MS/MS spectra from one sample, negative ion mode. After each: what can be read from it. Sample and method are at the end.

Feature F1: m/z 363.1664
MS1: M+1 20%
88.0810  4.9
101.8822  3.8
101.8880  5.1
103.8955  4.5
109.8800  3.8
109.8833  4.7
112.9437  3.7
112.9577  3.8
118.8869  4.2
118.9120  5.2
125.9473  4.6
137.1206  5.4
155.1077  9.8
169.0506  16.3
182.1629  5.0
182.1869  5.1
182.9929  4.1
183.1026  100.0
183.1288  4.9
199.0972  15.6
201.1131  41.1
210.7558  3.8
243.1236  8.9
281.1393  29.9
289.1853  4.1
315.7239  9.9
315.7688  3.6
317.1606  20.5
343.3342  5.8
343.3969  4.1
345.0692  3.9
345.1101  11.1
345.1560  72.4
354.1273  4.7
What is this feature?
Tentative composition C16H27O9-. Confidence 0.68. Elutes at 39.4 min. CE 35.

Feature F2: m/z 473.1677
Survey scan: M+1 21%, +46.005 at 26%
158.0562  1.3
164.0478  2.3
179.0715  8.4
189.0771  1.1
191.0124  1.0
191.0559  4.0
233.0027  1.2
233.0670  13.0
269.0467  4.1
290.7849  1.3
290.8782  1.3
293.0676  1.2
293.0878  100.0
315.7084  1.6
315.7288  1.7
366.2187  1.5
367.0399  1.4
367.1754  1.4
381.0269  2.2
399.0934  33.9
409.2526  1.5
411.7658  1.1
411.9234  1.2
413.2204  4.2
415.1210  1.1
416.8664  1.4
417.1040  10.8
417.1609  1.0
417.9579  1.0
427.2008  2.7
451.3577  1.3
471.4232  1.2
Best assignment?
Ion C21H29O12-, likely [M-H]- of C21H30O12; structure open. Confidence 0.78. Elutes at 44.3 min. CE 35.
Chance of each structure for C20H28O10 [M+HCOO]-: Furcatin, C=CCc1ccc(OC2OC(COC3OCC(O)(CO)C3O)C(O)C(O)C2O)cc1, p=0.10; none of these, p=0.90

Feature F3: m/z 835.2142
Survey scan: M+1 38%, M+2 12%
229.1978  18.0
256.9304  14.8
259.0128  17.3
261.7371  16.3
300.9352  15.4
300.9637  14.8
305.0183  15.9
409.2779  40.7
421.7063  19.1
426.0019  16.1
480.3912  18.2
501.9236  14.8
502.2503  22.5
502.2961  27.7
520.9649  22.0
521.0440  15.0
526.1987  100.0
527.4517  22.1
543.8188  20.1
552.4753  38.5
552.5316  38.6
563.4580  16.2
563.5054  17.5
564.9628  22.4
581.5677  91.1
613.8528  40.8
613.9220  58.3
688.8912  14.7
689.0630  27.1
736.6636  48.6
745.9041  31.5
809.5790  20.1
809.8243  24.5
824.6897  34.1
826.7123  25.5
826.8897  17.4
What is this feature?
Tentative composition C34H43O24-. A better scan would help confirm this. Some main peaks are unassigned, so the spectrum may be mixed. Elutes at 36.2 min. CE 35.

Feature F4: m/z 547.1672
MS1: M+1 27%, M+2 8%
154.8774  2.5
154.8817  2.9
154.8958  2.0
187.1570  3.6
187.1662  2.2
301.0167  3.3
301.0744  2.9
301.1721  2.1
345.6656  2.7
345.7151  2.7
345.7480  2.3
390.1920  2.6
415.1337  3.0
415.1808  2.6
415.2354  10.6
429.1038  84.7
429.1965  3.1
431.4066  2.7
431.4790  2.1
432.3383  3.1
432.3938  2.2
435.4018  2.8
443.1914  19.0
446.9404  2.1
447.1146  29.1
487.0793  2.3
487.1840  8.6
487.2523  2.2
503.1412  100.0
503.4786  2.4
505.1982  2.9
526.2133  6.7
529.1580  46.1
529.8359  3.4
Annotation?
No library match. Candidate ion formulas, none certain: C26H32N2O7PS-, score 0.11. Precursor loses H2O to 529.1580. Elutes at 39.8 min. CE 35.

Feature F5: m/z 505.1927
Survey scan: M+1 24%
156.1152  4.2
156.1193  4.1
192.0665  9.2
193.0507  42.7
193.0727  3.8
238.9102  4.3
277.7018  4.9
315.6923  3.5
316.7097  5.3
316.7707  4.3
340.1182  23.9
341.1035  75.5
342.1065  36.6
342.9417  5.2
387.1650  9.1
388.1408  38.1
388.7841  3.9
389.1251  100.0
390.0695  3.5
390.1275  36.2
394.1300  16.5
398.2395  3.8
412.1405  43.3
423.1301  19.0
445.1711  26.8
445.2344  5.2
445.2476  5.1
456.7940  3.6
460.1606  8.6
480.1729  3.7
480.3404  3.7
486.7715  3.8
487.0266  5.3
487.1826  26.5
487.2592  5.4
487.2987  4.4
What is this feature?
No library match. Candidate ion formulas, none certain: C23H29N4O9-, score 0.13. Precursor loses H2O to 487.1826, C2H4O2 to 445.1711. Elutes at 41.6 min. CE 35.

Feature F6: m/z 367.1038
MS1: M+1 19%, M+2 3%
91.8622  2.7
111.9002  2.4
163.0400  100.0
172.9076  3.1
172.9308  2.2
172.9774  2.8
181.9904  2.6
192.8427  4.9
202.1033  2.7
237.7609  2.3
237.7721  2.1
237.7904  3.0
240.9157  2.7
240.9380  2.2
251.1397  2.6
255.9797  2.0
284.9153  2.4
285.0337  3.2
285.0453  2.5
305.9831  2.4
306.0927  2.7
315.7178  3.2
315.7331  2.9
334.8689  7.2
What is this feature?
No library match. Candidate ion formulas, none certain: C17H19O9-, score 0.35. Elutes at 41.6 min. CE 35.

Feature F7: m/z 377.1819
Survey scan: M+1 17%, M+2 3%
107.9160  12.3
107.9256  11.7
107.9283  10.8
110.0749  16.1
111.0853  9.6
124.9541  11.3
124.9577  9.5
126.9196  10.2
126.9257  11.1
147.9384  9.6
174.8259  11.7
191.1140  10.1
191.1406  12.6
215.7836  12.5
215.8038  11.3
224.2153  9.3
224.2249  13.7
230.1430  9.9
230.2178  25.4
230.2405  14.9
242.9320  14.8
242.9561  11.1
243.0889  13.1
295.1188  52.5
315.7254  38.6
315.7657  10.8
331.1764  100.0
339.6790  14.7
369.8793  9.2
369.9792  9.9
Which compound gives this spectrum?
Tentative composition C17H29O9-. Some main peaks are unassigned, so the spectrum may be mixed. Elutes at 39.6 min. CE 35.

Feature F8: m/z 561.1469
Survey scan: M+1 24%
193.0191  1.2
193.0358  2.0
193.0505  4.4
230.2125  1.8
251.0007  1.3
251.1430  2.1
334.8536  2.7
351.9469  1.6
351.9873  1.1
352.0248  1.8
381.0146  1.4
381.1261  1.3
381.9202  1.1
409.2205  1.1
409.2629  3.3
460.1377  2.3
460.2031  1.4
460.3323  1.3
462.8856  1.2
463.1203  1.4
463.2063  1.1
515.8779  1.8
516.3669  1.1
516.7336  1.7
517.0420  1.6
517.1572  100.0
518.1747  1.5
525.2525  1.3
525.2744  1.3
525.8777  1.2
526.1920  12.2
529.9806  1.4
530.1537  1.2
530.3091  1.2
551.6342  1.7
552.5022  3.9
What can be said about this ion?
Fragment formulas: 517.1572 C22H29O14-, 193.0505 C10H9O4-. Tentative composition C23H29O16-. Confidence 0.54. Elutes at 36.5 min. CE 35.

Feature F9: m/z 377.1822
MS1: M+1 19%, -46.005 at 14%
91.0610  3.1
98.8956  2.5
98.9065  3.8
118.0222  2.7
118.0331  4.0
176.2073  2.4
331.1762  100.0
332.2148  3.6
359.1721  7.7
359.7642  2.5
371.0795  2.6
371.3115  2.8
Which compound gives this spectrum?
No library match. Candidate ion formulas, none certain: C17H29O9-, score 0.78; C18H25N4O5-, score 0.22. Precursor loses CH2O2 to 331.1762. Elutes at 42.6 min. CE 35.

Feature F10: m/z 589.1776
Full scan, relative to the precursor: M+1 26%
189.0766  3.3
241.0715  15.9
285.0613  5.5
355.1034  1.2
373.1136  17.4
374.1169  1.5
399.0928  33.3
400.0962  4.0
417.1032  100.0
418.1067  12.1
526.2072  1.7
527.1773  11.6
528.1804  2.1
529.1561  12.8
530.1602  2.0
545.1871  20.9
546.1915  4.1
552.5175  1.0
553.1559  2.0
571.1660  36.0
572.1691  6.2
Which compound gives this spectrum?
Fragments: 571.1660 C25H31O15-, 417.1032 C17H21O12-. Tentative composition C25H33O16-. Confidence 0.62. Elutes at 41.8 min. CE 35.

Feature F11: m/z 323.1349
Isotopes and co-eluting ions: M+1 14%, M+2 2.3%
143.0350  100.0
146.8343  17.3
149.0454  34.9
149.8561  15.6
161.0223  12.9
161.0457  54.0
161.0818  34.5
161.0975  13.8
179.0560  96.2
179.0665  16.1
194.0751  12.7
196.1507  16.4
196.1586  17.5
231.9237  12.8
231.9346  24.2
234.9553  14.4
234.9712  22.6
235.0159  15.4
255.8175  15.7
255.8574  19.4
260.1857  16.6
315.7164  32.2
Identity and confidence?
Peaks explained: 179.0560 C6H11O6-, 161.0457 C6H9O5-, 143.0350 C6H7O4-. Tentative composition C13H23O9-. Confidence 0.71. Elutes at 36.2 min. CE 35.

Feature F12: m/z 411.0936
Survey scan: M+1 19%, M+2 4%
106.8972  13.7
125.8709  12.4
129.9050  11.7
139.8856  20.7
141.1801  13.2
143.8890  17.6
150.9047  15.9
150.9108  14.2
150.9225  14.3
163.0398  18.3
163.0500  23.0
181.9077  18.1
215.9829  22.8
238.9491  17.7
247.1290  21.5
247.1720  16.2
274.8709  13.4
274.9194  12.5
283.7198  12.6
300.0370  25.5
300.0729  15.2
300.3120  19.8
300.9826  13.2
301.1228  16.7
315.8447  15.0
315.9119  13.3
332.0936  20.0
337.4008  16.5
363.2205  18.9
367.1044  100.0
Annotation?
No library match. No confident formula. Precursor loses CO2 to 367.1044. Elutes at 43.4 min. CE 35.

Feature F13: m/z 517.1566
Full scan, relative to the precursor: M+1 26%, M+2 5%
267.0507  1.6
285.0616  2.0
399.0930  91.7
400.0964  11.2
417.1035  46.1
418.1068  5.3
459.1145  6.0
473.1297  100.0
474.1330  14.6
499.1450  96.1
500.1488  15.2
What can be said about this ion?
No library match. Candidate ion formulas, none certain: C26H31O7P2-, score 0.27. Precursor loses H2O to 499.1450. Elutes at 42.3 min. CE 35.

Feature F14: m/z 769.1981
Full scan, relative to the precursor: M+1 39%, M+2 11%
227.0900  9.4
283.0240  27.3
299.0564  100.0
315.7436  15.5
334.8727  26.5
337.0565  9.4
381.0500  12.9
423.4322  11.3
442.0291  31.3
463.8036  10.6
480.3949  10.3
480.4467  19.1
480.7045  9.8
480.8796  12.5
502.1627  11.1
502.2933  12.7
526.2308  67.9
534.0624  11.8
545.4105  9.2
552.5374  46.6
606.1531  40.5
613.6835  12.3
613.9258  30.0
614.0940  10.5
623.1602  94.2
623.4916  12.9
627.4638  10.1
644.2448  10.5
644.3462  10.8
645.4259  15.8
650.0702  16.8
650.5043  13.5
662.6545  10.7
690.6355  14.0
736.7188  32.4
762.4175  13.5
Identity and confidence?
Tentative composition C37H37O18-. Some main peaks are unassigned, so the spectrum may be mixed. Elutes at 39.7 min. CE 35.

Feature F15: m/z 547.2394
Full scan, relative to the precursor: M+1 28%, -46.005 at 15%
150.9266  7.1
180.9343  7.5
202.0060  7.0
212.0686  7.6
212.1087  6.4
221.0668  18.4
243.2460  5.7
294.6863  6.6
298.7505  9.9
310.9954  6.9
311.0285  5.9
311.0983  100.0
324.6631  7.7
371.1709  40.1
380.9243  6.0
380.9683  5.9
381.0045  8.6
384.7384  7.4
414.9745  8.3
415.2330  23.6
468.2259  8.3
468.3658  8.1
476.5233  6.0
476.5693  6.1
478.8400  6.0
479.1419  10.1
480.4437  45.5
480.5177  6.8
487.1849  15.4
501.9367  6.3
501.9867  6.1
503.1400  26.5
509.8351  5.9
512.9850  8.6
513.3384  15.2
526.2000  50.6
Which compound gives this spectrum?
Tentative composition C25H39O13-. Confidence 0.57. Elutes at 44.3 min. CE 35.

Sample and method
Listed for the study as a whole: Petroselinum crispum, blank sample
Acquired on: LTQ-FT (Thermo Fisher Scientific)
Sample: treatment: greenhouse grown, 34S labeled; organism: Petroselinum crispum; tissue: shoot; cultivar: Paramount
Study: LC-MS analysis of parsley
Accession: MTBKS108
